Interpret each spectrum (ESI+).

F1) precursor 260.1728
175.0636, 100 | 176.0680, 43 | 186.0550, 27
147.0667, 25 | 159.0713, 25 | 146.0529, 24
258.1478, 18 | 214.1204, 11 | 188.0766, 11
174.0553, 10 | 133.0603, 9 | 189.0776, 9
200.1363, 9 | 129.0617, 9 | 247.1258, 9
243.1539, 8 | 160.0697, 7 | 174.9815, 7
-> Probably not a sample metabolite as such: calcium adduct ion, CaC15H26N+. This scan alone may not settle the call. Eluted at 7.2 min.

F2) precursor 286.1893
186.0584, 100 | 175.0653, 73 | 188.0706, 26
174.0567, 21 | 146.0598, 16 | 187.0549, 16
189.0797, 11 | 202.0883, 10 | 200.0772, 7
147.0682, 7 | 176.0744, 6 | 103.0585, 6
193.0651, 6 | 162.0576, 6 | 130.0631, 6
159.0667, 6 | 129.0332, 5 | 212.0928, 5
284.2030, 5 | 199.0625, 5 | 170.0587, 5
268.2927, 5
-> Probably not a sample metabolite as such: calcium adduct ion, CaC15H29NNa+. Eluted at 7.3 min.

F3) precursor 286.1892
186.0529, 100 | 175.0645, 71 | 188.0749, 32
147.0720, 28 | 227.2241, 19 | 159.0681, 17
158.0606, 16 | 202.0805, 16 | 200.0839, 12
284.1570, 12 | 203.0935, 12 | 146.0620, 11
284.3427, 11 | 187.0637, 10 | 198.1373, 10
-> Probably not a sample metabolite as such: calcium adduct ion, CaC17H28N+. This scan alone may not settle the call. Eluted at 7.6 min.

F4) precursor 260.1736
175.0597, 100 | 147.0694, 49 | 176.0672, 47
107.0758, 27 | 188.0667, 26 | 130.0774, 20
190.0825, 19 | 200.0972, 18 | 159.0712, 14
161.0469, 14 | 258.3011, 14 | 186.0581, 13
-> Probably not a sample metabolite as such: calcium adduct ion, CaC15H26N+. This scan alone may not settle the call. Eluted at 7.5 min.

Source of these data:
Source: Pseudomonas aeruginosa
Mass spectrometer: microTOF LC
Preparation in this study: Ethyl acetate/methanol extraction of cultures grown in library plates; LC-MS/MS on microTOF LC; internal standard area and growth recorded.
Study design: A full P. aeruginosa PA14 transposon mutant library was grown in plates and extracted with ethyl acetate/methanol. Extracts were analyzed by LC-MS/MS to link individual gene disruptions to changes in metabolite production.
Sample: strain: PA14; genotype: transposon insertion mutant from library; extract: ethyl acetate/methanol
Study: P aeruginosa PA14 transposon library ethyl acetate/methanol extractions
